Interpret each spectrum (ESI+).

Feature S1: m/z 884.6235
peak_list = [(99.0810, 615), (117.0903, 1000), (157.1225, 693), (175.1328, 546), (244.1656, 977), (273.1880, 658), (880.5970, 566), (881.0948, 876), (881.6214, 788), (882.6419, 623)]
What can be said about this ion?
By mass alone: 157.1225 C9H17O2+, 99.0810 C6H11O+. No formula scored well. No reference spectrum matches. Observed at 8.7 min.

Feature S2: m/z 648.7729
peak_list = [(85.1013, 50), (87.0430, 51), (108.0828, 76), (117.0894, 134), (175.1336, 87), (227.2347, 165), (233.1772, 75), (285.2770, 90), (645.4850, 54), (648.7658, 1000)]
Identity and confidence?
By mass alone: 85.1013 C6H13+. No formula scored well. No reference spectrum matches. Observed at 8.6 min.

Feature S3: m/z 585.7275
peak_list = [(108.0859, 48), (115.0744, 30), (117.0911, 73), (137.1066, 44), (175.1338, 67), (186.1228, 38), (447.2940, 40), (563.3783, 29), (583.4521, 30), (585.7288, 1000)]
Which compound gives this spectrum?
By mass alone: 137.1066 C8H13N2+, 117.0911 C6H13O2+. No formula scored well. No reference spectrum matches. Observed at 8.6 min.

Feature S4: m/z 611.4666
peak_list = [(99.0801, 31), (115.0761, 44, "C6H11O2+"), (175.1356, 34), (285.2232, 33), (389.2480, 32), (423.3631, 1000, "C30H47O+"), (424.3664, 329), (425.3778, 72, "C30H49O+"), (609.3967, 68), (609.7408, 70)]
What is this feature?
Tentative composition C39H63O5+. A better scan would help confirm this. Estimated probability 0.82. Observed at 8.6 min.

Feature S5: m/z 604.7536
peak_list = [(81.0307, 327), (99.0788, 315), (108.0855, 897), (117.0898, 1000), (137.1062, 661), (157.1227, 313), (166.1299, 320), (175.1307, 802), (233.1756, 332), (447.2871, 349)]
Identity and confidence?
By mass alone: 157.1227 C9H17O2+. No formula scored well. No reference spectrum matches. Observed at 8.7 min.

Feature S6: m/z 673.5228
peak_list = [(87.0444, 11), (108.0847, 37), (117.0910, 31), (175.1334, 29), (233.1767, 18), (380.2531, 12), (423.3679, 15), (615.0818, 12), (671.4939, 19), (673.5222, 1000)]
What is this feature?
By mass alone: 117.0910 C6H13O2+, 87.0444 C4H7O2+. No formula scored well. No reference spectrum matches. Observed at 8.5 min.

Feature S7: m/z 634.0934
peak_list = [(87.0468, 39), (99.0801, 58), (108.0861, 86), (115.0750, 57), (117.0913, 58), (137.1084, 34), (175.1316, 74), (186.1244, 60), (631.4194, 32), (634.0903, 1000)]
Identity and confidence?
By mass alone: 117.0913 C6H13O2+, 115.0750 C6H11O2+, 99.0801 C6H11O+. No formula scored well. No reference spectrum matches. Observed at 8.7 min.

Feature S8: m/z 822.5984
peak_list = [(108.0854, 265), (115.0752, 270, "C6H11O2+"), (117.0907, 784, "C6H13O2+"), (137.1061, 310), (166.1271, 380), (175.1328, 802, "C9H19O3+"), (204.1533, 436), (233.1747, 1000, "C12H25O4+"), (262.1956, 654), (291.2158, 429, "C15H31O5+")]
What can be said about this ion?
Tentative composition C47H85NO8P+. Observed at 8.7 min.

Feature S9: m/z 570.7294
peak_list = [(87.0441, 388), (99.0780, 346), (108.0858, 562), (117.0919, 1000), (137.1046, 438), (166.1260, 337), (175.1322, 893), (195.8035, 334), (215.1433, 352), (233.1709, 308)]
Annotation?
By mass alone: 87.0441 C4H7O2+. No formula scored well. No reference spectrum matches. Observed at 8.6 min.

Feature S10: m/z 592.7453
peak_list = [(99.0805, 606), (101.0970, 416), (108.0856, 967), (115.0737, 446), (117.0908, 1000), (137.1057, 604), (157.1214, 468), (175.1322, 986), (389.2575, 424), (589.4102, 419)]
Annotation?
By mass alone: 117.0908 C6H13O2+, 99.0805 C6H11O+. No formula scored well. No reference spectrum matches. Observed at 8.5 min.

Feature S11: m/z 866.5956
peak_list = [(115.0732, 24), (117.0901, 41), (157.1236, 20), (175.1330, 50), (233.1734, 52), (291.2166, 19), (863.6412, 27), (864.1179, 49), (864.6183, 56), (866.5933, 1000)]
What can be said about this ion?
No formula scored well. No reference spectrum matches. Observed at 8.6 min.

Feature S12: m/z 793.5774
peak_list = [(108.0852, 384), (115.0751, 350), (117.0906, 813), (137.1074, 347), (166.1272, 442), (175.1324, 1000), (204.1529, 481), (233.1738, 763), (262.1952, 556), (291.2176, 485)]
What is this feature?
By mass alone: 137.1074 C8H13N2+, 117.0906 C6H13O2+, 115.0751 C6H11O2+. No formula scored well. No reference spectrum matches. Observed at 8.5 min.

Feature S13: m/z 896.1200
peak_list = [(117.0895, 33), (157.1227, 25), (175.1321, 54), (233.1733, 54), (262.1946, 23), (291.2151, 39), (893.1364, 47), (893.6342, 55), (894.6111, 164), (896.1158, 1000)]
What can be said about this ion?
By mass alone: 157.1227 C9H17O2+. No formula scored well. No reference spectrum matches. Observed at 8.7 min.

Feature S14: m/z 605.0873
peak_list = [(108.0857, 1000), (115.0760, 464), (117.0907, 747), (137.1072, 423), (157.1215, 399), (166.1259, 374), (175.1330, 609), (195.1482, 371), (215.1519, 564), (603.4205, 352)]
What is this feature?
By mass alone: 137.1072 C8H13N2+, 117.0907 C6H13O2+. No formula scored well. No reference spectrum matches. Observed at 8.7 min.

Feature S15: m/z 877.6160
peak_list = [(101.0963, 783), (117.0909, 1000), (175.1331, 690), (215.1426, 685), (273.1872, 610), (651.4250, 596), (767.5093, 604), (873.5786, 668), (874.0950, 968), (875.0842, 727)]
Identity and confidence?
By mass alone: 117.0909 C6H13O2+, 101.0963 C6H13O+. No formula scored well. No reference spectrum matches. Observed at 8.6 min.

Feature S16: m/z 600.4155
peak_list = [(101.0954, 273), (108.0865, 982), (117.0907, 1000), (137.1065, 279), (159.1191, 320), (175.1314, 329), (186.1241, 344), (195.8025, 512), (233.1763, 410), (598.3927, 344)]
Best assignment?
By mass alone: 137.1065 C8H13N2+, 117.0907 C6H13O2+. No formula scored well. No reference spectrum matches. Observed at 8.5 min.

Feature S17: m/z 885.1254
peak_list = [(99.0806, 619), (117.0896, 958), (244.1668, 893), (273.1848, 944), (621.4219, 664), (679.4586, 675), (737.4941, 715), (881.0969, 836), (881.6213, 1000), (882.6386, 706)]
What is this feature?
By mass alone: 99.0806 C6H11O+. No formula scored well. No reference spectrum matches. Observed at 8.7 min.

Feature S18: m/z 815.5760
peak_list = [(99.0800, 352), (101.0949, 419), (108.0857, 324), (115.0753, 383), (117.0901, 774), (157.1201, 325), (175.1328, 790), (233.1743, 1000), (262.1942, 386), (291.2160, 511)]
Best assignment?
By mass alone: 115.0753 C6H11O2+. No formula scored well. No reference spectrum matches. Observed at 8.4 min.

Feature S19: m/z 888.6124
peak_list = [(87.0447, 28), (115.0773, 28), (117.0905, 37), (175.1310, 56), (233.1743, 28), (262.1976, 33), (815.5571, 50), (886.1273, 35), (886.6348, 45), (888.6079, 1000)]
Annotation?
No formula scored well. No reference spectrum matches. Observed at 8.5 min.

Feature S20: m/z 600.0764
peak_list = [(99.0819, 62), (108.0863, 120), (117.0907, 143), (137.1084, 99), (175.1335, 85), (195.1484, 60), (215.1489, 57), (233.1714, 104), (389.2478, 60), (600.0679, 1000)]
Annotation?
By mass alone: 117.0907 C6H13O2+. No formula scored well. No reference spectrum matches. Observed at 8.5 min.

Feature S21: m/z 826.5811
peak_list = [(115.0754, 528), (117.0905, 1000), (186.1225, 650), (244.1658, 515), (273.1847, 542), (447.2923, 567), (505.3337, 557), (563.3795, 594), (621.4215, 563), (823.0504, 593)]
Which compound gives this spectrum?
By mass alone: 115.0754 C6H11O2+. No formula scored well. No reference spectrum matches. Observed at 8.4 min.

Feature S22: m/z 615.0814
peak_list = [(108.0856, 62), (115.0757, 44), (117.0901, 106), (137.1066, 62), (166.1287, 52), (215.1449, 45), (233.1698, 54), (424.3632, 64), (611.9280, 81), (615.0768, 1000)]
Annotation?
By mass alone: 137.1066 C8H13N2+, 115.0757 C6H11O2+. No formula scored well. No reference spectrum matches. Observed at 8.5 min.

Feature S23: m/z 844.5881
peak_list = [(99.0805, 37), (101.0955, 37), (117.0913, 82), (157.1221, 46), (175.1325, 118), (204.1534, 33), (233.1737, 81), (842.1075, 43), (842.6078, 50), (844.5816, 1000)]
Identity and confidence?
By mass alone: 157.1221 C9H17O2+, 117.0913 C6H13O2+, 99.0805 C6H11O+. No formula scored well. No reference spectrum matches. Observed at 8.6 min.

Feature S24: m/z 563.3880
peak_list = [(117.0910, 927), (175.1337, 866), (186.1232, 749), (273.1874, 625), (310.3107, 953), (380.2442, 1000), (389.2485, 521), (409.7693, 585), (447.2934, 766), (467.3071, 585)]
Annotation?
By mass alone: 117.0910 C6H13O2+. No formula scored well. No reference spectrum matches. Observed at 8.7 min.

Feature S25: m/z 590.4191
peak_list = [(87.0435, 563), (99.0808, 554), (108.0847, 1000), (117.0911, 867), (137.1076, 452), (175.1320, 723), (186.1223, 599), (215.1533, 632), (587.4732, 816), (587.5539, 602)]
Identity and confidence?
By mass alone: 137.1076 C8H13N2+, 117.0911 C6H13O2+, 99.0808 C6H11O+, 87.0435 C4H7O2+. No formula scored well. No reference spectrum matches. Observed at 8.7 min.

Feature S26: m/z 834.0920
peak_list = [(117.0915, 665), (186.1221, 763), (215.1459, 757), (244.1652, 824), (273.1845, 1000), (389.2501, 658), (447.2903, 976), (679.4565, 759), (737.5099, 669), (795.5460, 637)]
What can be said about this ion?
By mass alone: 117.0915 C6H13O2+. No formula scored well. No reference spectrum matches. Observed at 8.6 min.

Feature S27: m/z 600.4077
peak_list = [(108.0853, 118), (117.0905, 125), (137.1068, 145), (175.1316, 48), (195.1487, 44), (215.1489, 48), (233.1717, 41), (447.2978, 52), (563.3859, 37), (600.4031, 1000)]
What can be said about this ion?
By mass alone: 137.1068 C8H13N2+. No formula scored well. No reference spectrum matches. Observed at 8.5 min.

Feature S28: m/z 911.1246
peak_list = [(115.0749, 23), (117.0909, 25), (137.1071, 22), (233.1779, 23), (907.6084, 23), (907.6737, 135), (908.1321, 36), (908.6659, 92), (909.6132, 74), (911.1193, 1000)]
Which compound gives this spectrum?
By mass alone: 137.1071 C8H13N2+, 117.0909 C6H13O2+. No formula scored well. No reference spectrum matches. Observed at 8.5 min.

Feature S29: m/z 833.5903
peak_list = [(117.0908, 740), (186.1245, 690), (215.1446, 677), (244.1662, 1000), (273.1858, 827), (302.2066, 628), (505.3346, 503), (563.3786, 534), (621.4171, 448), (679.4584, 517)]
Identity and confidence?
By mass alone: 117.0908 C6H13O2+. No formula scored well. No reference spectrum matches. Observed at 8.6 min.

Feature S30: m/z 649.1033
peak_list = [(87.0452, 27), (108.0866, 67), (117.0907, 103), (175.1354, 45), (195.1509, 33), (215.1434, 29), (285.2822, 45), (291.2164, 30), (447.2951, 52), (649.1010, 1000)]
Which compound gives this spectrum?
By mass alone: 117.0907 C6H13O2+. No formula scored well. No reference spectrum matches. Observed at 8.6 min.

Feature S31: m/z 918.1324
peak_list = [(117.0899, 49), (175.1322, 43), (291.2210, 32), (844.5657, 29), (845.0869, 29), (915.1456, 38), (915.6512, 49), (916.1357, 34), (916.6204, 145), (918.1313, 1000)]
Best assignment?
No formula scored well. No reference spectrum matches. Observed at 8.7 min.

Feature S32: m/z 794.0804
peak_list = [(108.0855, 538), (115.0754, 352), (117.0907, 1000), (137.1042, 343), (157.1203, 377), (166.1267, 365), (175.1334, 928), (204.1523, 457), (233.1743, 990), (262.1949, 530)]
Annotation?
By mass alone: 117.0907 C6H13O2+, 115.0754 C6H11O2+. No formula scored well. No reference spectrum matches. Observed at 8.4 min.

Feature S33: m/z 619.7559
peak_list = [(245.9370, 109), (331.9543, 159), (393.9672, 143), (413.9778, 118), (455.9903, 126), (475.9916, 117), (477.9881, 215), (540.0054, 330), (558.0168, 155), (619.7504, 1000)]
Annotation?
Likely inorganic or metal-containing ion. A better scan would help confirm this. Estimated probability 0.74. Observed at 8.7 min.

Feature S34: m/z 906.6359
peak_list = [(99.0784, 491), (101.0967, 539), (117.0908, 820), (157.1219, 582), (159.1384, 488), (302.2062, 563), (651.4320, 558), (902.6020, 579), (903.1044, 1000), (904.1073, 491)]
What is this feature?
By mass alone: 159.1384 C9H19O2+, 157.1219 C9H17O2+, 117.0908 C6H13O2+. No formula scored well. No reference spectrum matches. Observed at 8.7 min.
